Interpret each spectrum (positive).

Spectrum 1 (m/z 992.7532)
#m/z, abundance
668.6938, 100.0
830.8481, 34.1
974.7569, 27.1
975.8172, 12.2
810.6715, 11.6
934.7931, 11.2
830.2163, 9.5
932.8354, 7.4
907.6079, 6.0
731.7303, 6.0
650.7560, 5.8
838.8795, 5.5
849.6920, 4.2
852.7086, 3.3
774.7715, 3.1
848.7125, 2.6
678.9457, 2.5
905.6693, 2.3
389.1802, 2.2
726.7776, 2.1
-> Ion formula probably C54H106NO14+. This ion alone may not settle the call. tR 62.4 min.

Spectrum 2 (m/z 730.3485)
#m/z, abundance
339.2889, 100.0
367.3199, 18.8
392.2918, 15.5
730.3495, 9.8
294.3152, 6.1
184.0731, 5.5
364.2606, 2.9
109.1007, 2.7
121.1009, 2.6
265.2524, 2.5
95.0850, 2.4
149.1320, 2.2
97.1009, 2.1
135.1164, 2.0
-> Tentative formulas, best first: C49H48NO5+ (score 0.10, explains 97%). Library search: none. tR 62.5 min.

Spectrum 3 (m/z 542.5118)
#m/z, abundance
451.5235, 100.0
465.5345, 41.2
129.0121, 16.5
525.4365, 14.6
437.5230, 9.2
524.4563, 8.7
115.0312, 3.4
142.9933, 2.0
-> Ion formula probably C33H68NO4+. tR 64.6 min.
Fragment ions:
- 451.5235 = C32H67+ loss of CHNO4
Possible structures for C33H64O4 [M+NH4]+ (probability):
- 3-hexadecanoyloxy-15-methylhexadecanoic acid, CCCCCCCCCCCCCCCC(=O)OC(CCCCCCCCCCCC(C)C)CC(=O)O: 0.14
- 3-pentadecanoyloxyoctadecanoic acid, CCCCCCCCCCCCCCCC(CC(=O)O)OC(=O)CCCCCCCCCCCCCC: 0.05
- 2-pentadecanoyloxyoctadecanoic acid, CCCCCCCCCCCCCCCCC(OC(=O)CCCCCCCCCCCCCC)C(=O)O: 0.03
- not listed: 0.78

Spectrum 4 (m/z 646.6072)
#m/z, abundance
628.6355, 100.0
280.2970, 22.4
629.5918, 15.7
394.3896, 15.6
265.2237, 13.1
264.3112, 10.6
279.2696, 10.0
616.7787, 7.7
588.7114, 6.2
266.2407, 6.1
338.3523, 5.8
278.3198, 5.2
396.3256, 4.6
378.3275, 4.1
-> Composition C40H81NNaO3+; not identified further. This ion alone may not settle the call. tR 64.7 min.

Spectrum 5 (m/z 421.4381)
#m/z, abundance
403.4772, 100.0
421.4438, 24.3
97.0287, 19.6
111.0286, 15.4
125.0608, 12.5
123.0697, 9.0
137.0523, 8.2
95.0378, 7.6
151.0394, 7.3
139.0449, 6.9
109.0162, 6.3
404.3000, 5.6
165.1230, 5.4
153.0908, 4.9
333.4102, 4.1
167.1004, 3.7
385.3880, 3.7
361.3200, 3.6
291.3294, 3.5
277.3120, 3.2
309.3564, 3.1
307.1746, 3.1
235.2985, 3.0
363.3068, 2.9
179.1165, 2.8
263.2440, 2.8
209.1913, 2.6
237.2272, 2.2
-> Composition C29H57O+; not identified further. This scan alone may not settle the call. Much of the strong signal is not assigned to this ion. tR 65.0 min.

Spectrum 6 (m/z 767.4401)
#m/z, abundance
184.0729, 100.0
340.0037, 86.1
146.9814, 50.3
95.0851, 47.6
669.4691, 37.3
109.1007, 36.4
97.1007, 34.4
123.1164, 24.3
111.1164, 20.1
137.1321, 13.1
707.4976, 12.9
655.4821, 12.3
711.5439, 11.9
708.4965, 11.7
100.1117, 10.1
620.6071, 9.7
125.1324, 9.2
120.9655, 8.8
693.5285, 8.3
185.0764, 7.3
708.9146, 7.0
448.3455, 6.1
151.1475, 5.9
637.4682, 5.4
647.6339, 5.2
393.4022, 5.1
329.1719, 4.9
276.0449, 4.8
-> Fragments with one fitting formula: 151.1475 C11H19+, 137.1321 C10H17+, 125.1324 C9H17+, 123.1164 C9H15+, 111.1164 C8H15+, 109.1007 C8H13+, 100.1117 C6H14N+, 97.1007 C7H13+, 95.0851 C7H11+. Formula: undetermined. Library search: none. tR 65.3 min.

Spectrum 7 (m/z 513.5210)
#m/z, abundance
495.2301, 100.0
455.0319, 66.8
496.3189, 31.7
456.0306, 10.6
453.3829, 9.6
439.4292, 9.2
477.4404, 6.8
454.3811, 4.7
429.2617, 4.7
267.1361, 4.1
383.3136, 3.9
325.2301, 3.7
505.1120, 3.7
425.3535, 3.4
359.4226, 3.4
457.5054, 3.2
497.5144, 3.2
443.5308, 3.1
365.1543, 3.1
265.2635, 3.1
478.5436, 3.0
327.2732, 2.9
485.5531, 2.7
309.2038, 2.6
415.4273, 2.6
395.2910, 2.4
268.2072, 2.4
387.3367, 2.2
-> Reads as inorganic or metal-containing ion. This scan alone may not settle the call. tR 66.0 min.

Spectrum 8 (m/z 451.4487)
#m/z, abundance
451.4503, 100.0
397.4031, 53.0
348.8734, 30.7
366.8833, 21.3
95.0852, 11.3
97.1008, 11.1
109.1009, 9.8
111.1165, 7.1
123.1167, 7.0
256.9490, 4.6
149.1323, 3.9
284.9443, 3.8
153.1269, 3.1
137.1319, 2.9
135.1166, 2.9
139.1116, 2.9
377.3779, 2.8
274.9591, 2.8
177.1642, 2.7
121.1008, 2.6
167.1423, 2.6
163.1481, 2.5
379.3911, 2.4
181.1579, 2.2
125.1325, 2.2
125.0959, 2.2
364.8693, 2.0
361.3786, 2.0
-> Ion formula probably C30H59O2+. This scan alone may not settle the call. tR 67.0 min.
Fragment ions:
- 451.4503 = precursor
- 397.4031 = C26H53O2+ loss of C4H6
- 377.3779 = C26H49O+ loss of C4H10O
- 181.1579 = C12H21O+
- 177.1642 = C13H21+
- 167.1423 = C11H19O+
- 163.1481 = C12H19+
- 153.1269 = C10H17O+
- 149.1323 = C11H17+
- 139.1116 = C9H15O+
- 137.1319 = C10H17+
- 135.1166 = C10H15+
- 125.1325 = C9H17+
- 125.0959 = C8H13O+
- 123.1167 = C9H15+
- 121.1008 = C9H13+
- 111.1165 = C8H15+
- 109.1009 = C8H13+
- 97.1008 = C7H13+
- 95.0852 = C7H11+

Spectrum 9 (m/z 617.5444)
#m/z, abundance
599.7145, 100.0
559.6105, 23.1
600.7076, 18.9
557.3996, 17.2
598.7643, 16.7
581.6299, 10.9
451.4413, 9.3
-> Ion formula probably C38H74NaO4+. This ion alone may not settle the call. tR 68.1 min.

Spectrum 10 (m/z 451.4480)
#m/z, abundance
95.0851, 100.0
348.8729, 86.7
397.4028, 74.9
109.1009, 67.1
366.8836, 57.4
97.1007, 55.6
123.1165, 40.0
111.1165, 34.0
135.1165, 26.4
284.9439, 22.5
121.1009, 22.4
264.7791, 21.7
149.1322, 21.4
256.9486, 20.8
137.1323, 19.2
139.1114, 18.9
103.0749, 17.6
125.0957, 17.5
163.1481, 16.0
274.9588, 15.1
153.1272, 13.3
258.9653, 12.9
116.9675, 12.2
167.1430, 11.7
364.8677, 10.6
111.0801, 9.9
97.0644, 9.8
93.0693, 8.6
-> Fragments with one fitting formula: 167.1430 C11H19O+, 163.1481 C12H19+, 153.1272 C10H17O+, 149.1322 C11H17+, 139.1114 C9H15O+, 137.1323 C10H17+, 135.1165 C10H15+, 125.0957 C8H13O+, 123.1165 C9H15+, 121.1009 C9H13+, 111.1165 C8H15+, 111.0801 C7H11O+, 109.1009 C8H13+, 103.0749 C5H11O2+, 97.1007 C7H13+, 95.0851 C7H11+, 93.0693 C7H9+. Formula: undetermined. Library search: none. tR 68.2 min.

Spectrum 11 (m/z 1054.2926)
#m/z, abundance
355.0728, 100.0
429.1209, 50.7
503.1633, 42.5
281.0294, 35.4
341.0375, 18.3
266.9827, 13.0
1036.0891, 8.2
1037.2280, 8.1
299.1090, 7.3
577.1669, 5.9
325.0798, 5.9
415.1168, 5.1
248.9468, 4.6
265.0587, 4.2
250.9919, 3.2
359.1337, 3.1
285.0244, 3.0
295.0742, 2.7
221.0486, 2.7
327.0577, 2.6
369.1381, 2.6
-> Reads as siloxane background ion. This scan alone may not settle the call. tR 68.3 min.

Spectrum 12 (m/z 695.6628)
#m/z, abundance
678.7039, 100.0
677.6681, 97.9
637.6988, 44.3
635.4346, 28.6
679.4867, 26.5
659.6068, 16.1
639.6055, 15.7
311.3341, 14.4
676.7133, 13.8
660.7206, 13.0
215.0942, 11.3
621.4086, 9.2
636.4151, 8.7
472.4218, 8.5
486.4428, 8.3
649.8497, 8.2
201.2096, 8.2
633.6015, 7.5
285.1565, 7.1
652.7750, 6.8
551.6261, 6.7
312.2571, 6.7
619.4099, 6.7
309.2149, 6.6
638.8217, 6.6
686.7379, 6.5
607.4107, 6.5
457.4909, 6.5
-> Ion formula probably C43H87N2O4+. This ion alone may not settle the call. tR 69.9 min.

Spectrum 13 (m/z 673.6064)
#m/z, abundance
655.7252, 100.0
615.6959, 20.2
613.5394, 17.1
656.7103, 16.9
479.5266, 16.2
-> Reads as inorganic or metal-containing ion. tR 70.4 min.

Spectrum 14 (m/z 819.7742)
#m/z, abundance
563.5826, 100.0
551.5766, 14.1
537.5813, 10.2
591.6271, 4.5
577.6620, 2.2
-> Composition C53H103O5+; not identified further. This scan alone may not settle the call. Much of the strong signal is not assigned to this ion. tR 72.5 min.

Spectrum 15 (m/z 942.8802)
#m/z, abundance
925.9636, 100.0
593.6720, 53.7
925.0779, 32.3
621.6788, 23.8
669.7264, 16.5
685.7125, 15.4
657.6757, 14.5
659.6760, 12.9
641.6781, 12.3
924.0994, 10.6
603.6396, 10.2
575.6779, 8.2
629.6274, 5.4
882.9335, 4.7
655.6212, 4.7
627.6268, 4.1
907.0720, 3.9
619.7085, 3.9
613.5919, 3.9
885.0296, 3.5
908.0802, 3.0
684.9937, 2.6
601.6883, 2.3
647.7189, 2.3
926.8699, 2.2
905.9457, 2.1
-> Ion formula probably C61H116NO5+. This scan alone may not settle the call. tR 73.5 min.

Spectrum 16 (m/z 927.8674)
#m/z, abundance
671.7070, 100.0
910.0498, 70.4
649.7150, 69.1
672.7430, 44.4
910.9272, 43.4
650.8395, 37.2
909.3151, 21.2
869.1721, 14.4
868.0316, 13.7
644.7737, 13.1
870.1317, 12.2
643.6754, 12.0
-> Ion formula probably C59H116NaO5+. This ion alone may not settle the call. tR 74.9 min.

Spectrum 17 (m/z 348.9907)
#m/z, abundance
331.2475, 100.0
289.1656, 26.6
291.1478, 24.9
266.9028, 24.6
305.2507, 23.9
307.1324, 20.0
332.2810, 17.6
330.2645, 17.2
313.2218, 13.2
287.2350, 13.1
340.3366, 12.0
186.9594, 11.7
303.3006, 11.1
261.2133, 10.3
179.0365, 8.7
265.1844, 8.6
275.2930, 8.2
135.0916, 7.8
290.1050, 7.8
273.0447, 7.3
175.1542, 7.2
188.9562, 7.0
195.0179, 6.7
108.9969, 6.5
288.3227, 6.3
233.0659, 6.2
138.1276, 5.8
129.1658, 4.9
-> Fragments with one fitting formula: 138.1276 C9H16N+, 135.0916 C8H11N2+. Formula: undetermined. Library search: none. tR 79.5 min.

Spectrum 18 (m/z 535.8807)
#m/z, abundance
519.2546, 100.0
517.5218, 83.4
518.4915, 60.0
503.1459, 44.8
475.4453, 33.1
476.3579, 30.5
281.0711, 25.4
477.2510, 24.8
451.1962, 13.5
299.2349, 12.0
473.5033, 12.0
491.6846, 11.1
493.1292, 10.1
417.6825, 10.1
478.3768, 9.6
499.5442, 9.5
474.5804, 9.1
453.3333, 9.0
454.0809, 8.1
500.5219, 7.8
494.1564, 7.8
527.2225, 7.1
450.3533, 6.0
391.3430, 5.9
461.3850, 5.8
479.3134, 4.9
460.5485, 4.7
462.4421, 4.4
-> Reads as inorganic or metal-containing ion. This scan alone may not settle the call. tR 82.1 min.

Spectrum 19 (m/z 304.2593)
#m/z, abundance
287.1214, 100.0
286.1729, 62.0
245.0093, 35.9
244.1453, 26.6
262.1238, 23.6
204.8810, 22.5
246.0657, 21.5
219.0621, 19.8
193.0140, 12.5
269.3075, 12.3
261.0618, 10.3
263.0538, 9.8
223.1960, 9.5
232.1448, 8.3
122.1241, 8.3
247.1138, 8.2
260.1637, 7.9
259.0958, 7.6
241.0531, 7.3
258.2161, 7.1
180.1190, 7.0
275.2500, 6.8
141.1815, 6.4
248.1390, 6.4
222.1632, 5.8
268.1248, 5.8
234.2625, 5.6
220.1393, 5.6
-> Composition C18H35NNaO+; not identified further. This ion alone may not settle the call. Much of the strong signal is not assigned to this ion. tR 83.0 min.

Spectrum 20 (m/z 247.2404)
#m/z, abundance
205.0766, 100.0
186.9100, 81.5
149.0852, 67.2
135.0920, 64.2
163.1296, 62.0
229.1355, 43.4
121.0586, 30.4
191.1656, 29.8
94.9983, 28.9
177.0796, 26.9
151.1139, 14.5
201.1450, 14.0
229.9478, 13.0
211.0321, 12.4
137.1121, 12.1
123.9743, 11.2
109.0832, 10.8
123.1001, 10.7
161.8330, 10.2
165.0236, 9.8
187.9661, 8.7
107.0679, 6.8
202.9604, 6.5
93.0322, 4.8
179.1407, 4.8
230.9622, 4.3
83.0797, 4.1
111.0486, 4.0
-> Composition C18H31+; not identified further. This scan alone may not settle the call. Much of the strong signal is not assigned to this ion. tR 89.0 min.

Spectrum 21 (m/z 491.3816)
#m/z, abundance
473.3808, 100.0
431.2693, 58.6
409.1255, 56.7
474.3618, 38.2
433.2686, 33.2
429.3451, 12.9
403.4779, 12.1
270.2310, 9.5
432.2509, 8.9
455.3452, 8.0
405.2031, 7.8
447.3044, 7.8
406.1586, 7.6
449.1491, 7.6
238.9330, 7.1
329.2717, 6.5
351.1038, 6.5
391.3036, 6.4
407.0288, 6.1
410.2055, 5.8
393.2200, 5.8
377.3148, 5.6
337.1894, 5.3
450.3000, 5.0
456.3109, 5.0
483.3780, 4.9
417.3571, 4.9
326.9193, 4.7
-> Ion formula probably C29H51N2O4+. tR 89.1 min.

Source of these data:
Organism or sample type: Homo sapiens
MS platform: LTQ Orbitrap Velos
Treatment: MERS-CoV delta35 mutant infection
Time: 18 hours
Method: lipidomics, positive mode
Material: Calu-3 2B4 cells
Dataset: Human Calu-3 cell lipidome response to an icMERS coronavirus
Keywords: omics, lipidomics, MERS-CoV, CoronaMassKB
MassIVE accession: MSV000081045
